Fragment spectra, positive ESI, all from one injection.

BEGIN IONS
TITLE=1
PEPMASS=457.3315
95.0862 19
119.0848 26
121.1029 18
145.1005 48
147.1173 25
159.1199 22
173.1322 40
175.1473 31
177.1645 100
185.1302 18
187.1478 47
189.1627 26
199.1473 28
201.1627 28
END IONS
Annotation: Ion formula C29H45O4+; adduct and structure open. Retention 5.0 min.
Candidates for C29H44O4 [M+H]+, with the chance of each: 30-Norhederagenin, C=C1CCC2(C(=O)O)CCC3(C)C(=CCC4C5(C)CCC(O)C(C)(CO)C5CCC43C)C2C1 0.05 | CC(C)=CCCC1=C2C(CC3(C)C2CC(O)C2C4(C)CCC(O)C(C)C4CCC23C)OC1=O 0.05 | other 0.90
Peak assignments: m/z 201.1627 C15H21+ | m/z 199.1473 C15H19+ | m/z 189.1627 C14H21+ | m/z 187.1478 C14H19+ | m/z 175.1473 C13H19+ | m/z 173.1322 C13H17+ | m/z 147.1173 C11H15+ | m/z 145.1005 C11H13+ | m/z 119.0848 C9H11+ | m/z 95.0862 C7H11+

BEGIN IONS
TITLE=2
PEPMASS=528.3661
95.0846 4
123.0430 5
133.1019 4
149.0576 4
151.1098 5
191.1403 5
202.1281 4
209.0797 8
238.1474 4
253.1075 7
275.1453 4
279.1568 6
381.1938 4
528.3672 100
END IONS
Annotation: Tentative composition C30H51NNaO5+. This ion alone may not settle the call. Retention 5.6 min.
Peak assignments: m/z 528.3672 precursor | m/z 253.1075 C13H17O5+ | m/z 209.0797 C11H13O4+ | m/z 191.1403 C11H20NaO+ | m/z 151.1098 C8H16NaO+ | m/z 149.0576 C7H10NaO2+ | m/z 123.0430 C7H7O2+ | m/z 95.0846 C7H11+

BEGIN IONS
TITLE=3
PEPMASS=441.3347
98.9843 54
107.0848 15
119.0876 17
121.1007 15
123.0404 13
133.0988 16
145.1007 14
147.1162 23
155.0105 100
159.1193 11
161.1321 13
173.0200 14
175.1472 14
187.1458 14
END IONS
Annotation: Tentative composition C29H45O3+. Some main peaks are unassigned, so the spectrum may be mixed. Retention 6.2 min.

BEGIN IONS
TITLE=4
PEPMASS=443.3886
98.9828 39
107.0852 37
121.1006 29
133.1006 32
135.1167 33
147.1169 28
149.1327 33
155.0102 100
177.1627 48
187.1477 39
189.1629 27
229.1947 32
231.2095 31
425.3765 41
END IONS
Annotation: Neutral losses: H2O to 425.3765. Small ions: 149.1327 C11H17+, 147.1169 C11H15+, 135.1167 C10H15+, 133.1006 C10H13+, 121.1006 C9H13+, 107.0852 C8H11+. No formula scored well. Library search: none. Retention 6.3 min.

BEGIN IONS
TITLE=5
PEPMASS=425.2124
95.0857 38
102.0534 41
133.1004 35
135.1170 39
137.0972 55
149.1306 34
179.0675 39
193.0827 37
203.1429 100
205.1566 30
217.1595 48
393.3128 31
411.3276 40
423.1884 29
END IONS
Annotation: Small ions: 135.1170 C10H15+, 133.1004 C10H13+, 95.0857 C7H11+. No formula scored well. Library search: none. Retention 6.4 min.

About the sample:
Organism: Ceratotherium simum simum
Instrument: maXis
Preparation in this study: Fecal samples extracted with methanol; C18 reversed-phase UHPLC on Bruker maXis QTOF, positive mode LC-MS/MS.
This injection: material: feces; extract: methanol; method: C18 UHPLC, Bruker maXis QTOF, positive mode
Data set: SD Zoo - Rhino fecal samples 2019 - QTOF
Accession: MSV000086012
